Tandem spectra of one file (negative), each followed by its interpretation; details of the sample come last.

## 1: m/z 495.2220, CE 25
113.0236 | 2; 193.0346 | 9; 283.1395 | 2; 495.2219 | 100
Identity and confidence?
Composition C25H35O10-; not identified further. This scan alone may not settle the call. Confidence 0.94.
Assigned peaks: 113.0236 = C5H5O3- | 193.0346 = C6H9O7- | 283.1395 = C11H23O8- | 495.2219 = C25H35O10- precursor

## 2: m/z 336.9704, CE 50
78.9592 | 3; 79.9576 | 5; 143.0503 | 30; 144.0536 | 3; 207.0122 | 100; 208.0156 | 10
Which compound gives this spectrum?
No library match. Tentative formulas, best first: C14H8Cl2N2O2P- (score 0.10, explains 67%); C12H11Cl2O5S- (score 0.09, explains 81%).

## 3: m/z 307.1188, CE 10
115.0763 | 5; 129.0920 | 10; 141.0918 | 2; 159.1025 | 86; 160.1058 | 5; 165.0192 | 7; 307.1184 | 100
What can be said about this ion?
[M-H]- of C16H20O6; a weak lead is Mono-(2-ethyl-5-carboxypentyl) phthalate, CCC(CCCC(=O)O)COC(=O)c1ccccc1C(=O)O or something close to it. Likely class: Benzene and substituted derivatives. Confidence 0.67.
Assigned peaks: 115.0763 = C6H11O2- | 129.0920 = C7H13O2- | 159.1025 = C8H15O3- | 165.0192 = C8H5O4- | 307.1184 = C16H19O6- precursor

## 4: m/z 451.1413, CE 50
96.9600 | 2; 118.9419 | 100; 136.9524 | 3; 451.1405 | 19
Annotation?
Best ion formula, uncertain: C20H28NaO8S-. Another ion of the same compound would help confirm this. Some main peaks are unassigned, so the spectrum may be mixed.

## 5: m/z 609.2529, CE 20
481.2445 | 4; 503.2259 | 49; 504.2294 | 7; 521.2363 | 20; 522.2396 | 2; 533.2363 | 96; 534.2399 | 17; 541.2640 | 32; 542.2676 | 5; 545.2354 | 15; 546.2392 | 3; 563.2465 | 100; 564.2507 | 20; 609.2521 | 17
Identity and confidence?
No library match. No formula scored well. Mass differences fit CH2O2 to 563.2465, CH2O2 + H2O to 545.2354.

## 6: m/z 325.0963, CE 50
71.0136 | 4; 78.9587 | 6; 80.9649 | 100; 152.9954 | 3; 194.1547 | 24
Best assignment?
Best ion formula, uncertain: C12H21O8S-. Confidence 0.51.
Assigned peaks: 80.9649 = HO3S-

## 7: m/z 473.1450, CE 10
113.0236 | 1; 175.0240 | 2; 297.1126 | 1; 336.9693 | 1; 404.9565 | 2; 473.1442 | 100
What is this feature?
Best ion formula, uncertain: C24H25O10-. Confidence 0.85.
Assigned peaks: 113.0236 = C5H5O3- | 175.0240 = C6H7O6- | 297.1126 = C18H17O4- | 473.1442 = C24H25O10- precursor

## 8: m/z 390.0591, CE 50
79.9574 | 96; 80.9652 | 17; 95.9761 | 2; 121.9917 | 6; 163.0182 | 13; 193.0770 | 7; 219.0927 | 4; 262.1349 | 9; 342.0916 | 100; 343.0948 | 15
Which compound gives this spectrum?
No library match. Tentative formulas, best first: C17H16N3O4S2- (score 0.88, explains 84%). Top candidate: [M-H]- of C17H17N3O4S2. Assuming C17H16N3O4S2-: main product ions: 342.0916 C17H16N3O3S-, 193.0770 C13H9N2-, 121.9917 C2H4NO3S-, 80.9652 HO3S-.

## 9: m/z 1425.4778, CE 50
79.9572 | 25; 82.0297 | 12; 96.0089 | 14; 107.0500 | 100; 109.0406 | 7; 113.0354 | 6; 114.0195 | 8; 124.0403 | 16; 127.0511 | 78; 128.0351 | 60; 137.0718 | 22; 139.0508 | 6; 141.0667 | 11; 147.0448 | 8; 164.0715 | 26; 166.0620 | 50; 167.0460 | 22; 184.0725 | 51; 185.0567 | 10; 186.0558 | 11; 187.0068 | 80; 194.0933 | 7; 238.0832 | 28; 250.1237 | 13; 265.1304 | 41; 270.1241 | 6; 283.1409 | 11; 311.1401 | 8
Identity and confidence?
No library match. No formula scored well. Fragments with one fitting formula: 141.0667 C6H9N2O2-, 139.0508 C6H7N2O2-, 137.0718 C7H9N2O-, 128.0351 C5H6NO3-, 127.0511 C5H7N2O2-, 124.0403 C6H6NO2-, 114.0195 C4H4NO3-, 113.0354 C4H5N2O2-, 109.0406 C5H5N2O-, 107.0500 C7H7O-, 96.0089 C4H2NO2-, 82.0297 C4H4NO-.

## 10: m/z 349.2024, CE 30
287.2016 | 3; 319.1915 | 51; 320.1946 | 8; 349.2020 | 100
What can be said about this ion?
C20H29O5-; most likely C20H30O5 as [M-H]-. No structure assigned. Likely class: Prenol lipids. Confidence 0.84.
Assigned peaks: 287.2016 = C19H27O2- (CH2O3 lost) | 319.1915 = C19H27O4- (CH2O lost) | 349.2020 = C20H29O5- precursor
Ranked candidates for C20H30O5 [M-H]-: CC1(C(=O)O)CCCC2(C)C1CCC13CC(=O)C(CO)(CCC21)C3O: 9% | CC1(C(=O)O)CCCC2(C)C3C(O)CC4(O)CC3(CCC12)CC41CO1: 8% | not listed: 83%

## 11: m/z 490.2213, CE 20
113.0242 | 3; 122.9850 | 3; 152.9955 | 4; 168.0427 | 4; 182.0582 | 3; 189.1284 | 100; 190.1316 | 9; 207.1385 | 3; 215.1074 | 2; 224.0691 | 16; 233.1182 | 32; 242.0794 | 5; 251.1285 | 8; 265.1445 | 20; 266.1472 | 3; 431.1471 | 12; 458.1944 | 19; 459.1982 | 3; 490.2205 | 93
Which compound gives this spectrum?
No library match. No formula scored well. Mass differences fit CH4O to 458.1944, C3H9N to 431.1471.

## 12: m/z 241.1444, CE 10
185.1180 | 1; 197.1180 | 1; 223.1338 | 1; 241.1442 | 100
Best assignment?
C13H21O4-; most likely C13H22O4 as [M-H]-. No structure assigned. Confidence 0.89.
Assigned peaks: 185.1180 = C10H17O3- (C3H4O lost) | 197.1180 = C11H17O3- (C2H4O lost) | 223.1338 = C13H19O3- (H2O lost) | 241.1442 = C13H21O4- precursor

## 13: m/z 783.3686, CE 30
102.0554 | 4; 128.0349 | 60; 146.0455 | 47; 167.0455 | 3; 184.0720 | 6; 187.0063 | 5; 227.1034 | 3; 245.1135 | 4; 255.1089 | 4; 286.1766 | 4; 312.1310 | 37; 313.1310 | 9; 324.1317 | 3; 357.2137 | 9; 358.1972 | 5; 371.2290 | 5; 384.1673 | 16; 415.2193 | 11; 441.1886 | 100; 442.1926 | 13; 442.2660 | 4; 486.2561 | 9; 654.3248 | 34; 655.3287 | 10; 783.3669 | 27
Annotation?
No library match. No formula scored well. Mass differences fit C5H7NO3 to 654.3248. Fragments with one fitting formula: 128.0349 C5H6NO3-.

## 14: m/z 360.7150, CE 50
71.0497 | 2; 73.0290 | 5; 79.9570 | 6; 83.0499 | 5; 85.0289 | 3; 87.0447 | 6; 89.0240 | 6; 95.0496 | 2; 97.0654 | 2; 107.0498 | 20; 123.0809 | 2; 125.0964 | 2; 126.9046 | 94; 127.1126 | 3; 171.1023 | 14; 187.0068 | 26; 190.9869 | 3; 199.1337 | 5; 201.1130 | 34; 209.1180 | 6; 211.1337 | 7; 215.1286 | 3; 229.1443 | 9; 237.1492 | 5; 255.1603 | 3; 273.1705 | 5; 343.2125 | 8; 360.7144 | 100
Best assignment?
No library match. No formula scored well. Fragments with one fitting formula: 107.0498 C7H7O-, 89.0240 C3H5O3-, 87.0447 C4H7O2-, 83.0499 C5H7O-, 73.0290 C3H5O2-.

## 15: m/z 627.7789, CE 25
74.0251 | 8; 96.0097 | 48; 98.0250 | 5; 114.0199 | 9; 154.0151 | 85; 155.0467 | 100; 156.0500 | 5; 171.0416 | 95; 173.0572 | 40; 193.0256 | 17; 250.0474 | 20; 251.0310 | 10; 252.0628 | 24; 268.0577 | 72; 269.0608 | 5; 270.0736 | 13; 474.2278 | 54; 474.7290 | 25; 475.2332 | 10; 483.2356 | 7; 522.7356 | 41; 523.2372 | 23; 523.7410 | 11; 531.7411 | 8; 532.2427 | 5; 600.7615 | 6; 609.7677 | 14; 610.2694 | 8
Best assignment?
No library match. No formula scored well. Mass differences fit H2O to 609.7677. Fragments with one fitting formula: 114.0199 C4H4NO3-, 74.0251 C2H4NO2-.

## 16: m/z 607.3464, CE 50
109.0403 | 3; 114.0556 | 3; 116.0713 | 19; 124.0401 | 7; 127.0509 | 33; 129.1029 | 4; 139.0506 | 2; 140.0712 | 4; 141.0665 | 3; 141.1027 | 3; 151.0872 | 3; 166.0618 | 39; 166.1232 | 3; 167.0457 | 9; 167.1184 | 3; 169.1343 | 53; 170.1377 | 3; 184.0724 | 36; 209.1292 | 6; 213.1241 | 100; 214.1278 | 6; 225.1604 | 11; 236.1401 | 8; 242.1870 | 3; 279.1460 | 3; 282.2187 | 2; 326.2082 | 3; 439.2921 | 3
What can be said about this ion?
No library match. Tentative formulas, best first: C29H47N6O8- (score 0.47, explains 94%). Fragments with one fitting formula: 169.1343 C9H17N2O-, 127.0509 C5H7N2O2-, 124.0401 C6H6NO2-, 116.0713 C5H10NO2-.

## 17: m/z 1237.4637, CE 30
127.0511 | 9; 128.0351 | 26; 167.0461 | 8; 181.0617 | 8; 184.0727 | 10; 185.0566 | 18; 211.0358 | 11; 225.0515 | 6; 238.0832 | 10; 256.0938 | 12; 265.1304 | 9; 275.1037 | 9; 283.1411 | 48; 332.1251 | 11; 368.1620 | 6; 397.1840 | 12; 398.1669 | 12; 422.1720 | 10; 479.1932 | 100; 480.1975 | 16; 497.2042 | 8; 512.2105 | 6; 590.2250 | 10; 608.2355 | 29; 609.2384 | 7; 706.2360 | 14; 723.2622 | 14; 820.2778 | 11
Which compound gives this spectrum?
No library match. No formula scored well. Fragments with one fitting formula: 128.0351 C5H6NO3-, 127.0511 C5H7N2O2-.

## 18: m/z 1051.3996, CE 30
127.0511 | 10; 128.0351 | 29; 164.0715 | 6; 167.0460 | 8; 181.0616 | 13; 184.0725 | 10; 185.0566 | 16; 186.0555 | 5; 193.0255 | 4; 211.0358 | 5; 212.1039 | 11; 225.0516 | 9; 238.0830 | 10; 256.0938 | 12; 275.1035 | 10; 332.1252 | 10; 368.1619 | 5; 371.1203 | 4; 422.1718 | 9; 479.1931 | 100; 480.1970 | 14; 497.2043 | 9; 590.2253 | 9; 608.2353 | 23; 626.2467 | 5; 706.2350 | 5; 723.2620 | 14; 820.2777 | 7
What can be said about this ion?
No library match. No formula scored well. Fragments with one fitting formula: 128.0351 C5H6NO3-, 127.0511 C5H7N2O2-.

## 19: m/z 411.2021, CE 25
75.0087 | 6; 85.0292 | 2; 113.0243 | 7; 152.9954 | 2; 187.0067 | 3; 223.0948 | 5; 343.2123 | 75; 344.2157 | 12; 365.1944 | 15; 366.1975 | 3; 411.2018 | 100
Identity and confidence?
Best ion formula, uncertain: C21H31O8-. Confidence 0.66.
Assigned peaks: 75.0087 = C2H3O3- | 113.0243 = C5H5O3- | 411.2018 = C21H31O8- precursor

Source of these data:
Organism listed for the study: Homo sapiens
Title: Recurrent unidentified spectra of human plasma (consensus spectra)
